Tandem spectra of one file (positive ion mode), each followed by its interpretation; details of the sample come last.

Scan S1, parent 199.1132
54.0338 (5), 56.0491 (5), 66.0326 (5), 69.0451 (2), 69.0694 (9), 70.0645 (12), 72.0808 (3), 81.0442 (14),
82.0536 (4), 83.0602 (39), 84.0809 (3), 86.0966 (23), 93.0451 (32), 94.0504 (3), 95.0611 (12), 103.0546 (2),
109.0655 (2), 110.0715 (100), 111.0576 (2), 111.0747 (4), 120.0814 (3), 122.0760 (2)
Low-mass fragments fit 69.0694 C5H9+. Elutes at 4.9 min.

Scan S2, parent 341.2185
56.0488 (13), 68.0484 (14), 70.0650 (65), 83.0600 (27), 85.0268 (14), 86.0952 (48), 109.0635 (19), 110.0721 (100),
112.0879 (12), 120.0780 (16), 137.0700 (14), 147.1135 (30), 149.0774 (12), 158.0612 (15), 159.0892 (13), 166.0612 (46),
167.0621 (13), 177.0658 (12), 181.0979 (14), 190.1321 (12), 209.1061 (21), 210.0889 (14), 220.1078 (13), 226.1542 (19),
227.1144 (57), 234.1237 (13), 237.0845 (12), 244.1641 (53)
Likely formula C16H28N4O4 ([M+H]+, ion C16H29N4O4+). A better scan would help confirm this. Elutes at 4.9 min.
Candidates for C16H28N4O4 [M+H]+, with the chance of each: prolylprolyllysine, NCCCCC(NC(=O)C1CCCN1C(=O)C1CCCN1)C(=O)O, p=0.19; Pro-Lys-Pro, NCCCCC(NC(=O)C1CCCN1)C(=O)N1CCCC1C(=O)O, p=0.05; other, p=0.76

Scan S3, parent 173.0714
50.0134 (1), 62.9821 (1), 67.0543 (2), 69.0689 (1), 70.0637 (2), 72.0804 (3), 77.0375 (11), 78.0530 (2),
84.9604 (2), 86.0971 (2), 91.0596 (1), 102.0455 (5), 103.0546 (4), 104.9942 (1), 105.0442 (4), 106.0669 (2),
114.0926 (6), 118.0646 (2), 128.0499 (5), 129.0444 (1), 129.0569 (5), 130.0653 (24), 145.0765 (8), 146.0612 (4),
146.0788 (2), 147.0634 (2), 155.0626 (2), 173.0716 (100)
Mass differences fit HCN to 146.0612, CO to 145.0765, HNCO to 130.0653, CH3NO to 128.0499. Likely formula C10H8N2O ([M+H]+, ion C10H9N2O+). A better scan would help confirm this. Elutes at 4.9 min.
Candidates for C10H8N2O [M+H]+, with the chance of each: quinoline-4-carboxamide, NC(=O)c1ccnc2ccccc12, p=0.12; Quinoline-3-carboxamide, NC(=O)c1cnc2ccccc2c1, p=0.03; other, p=0.85

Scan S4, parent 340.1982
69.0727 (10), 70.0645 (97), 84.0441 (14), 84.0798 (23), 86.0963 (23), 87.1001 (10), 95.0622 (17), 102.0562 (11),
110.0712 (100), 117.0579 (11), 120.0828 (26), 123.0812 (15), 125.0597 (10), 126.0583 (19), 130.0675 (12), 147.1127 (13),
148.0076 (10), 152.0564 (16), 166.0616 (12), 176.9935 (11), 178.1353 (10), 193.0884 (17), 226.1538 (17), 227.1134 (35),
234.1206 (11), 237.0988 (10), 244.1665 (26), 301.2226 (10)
Fragment formulas: 244.1665 C11H22N3O3+, 227.1134 C9H15N4O3+, 152.0564 C5H6N5O+, 110.0712 C5H8N3+, 86.0963 C5H12N+, 70.0645 C4H8N+. Tentative composition C15H26N5O4+. Elutes at 4.9 min.
Candidates for C15H25N5O4 [M+H]+, with the chance of each: CCC(C)C(N)C(=O)NC(Cc1cnc[nH]1)C(=O)NC(C)C(=O)O, p=0.04; CC(C)CC(NC(=O)C(C)NC(=O)C(N)Cc1cnc[nH]1)C(=O)O, p=0.04; CC(C)CC(N)C(=O)NC(Cc1cnc[nH]1)C(=O)NC(C)C(=O)O, p=0.03; other, p=0.89

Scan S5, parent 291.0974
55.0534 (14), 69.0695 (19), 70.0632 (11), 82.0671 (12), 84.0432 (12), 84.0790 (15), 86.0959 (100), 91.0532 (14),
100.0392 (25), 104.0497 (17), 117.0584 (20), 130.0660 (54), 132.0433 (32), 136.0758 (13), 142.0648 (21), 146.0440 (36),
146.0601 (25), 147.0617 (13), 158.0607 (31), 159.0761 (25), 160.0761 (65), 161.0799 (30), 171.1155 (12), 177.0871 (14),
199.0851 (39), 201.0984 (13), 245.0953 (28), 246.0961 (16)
Tentative composition C14H15N2O5+. A better scan would help confirm this. Elutes at 4.9 min.

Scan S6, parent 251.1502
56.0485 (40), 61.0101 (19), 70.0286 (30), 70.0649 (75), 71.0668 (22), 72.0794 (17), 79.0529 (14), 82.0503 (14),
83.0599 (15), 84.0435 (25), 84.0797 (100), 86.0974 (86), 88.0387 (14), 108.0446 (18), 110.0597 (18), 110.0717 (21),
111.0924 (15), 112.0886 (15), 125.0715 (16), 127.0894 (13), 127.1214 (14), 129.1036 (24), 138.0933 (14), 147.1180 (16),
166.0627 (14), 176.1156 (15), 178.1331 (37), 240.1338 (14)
Tentative composition C12H19N4O2+. A better scan would help confirm this. Elutes at 5.0 min.

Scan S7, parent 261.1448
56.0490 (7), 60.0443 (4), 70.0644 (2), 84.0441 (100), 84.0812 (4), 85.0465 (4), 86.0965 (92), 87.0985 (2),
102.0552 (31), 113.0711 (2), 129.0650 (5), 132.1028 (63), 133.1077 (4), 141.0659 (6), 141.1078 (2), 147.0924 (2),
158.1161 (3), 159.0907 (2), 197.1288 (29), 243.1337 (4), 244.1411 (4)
Mass differences fit CH2O2 + H2O to 197.1288, C5H7NO3 to 132.1028. Fragment formulas: 132.1028 C6H14NO2+, 86.0965 C5H12N+, 84.0441 C4H6NO+. Tentatively Glu-Leu, CC(C)CC(NC(=O)C(N)CCC(=O)O)C(=O)O or a related isomer (C11H20N2O5, [M+H]+). Likely class: Carboxylic acids and derivatives. Elutes at 5.0 min.
Candidates for C11H20N2O5 [M+H]+, with the chance of each: Glu-Leu, CC(C)CC(NC(=O)C(N)CCC(=O)O)C(=O)O, p=0.49; glutamylisoleucine, CCC(C)C(NC(=O)C(N)CCC(=O)O)C(=O)O, p=0.04; other, p=0.47

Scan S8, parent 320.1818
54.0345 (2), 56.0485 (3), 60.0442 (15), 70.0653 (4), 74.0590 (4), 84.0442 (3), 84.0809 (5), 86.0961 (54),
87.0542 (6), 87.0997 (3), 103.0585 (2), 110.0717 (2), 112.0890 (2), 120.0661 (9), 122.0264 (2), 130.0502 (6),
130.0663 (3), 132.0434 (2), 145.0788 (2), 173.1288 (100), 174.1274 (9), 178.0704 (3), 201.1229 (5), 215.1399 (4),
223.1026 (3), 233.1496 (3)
Assigned ions: 173.1288 C8H17N2O2+, 86.0961 C5H12N+. Likely formula C13H25N3O6 ([M+H]+, ion C13H26N3O6+). Likely class: Polypeptides. Elutes at 5.0 min.
Candidates for C13H25N3O6 [M+H]+, with the chance of each: Ser-Ile-Thr, CCC(C)C(NC(=O)C(N)CO)C(=O)NC(C(=O)O)C(C)O, p=0.30; Ser-Leu-Thr, CC(C)CC(NC(=O)C(N)CO)C(=O)NC(C(=O)O)C(C)O, p=0.07; other, p=0.63

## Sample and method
Organism: Pseudomonas aeruginosa
MS platform: timsTOF Pro
Study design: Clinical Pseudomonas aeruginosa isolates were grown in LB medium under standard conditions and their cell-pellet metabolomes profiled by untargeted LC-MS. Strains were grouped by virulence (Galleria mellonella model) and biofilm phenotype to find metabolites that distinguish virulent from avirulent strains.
Preparation in this study: Cell pellets extracted in methanol with internal standards, dried, resuspended in 50% acetonitrile with 0.1% formic acid; reversed-phase C18 UHPLC on a Bruker timsTOF Pro, ESI positive.
Method: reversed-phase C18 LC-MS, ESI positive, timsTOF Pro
Strain: isolate CH2690
Time: grown to OD600 about 2
Extract: methanol
Medium: LB medium
Material: bacterial cell pellet
Study: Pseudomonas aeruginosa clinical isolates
Tags: Pseudomonas aeruginosa
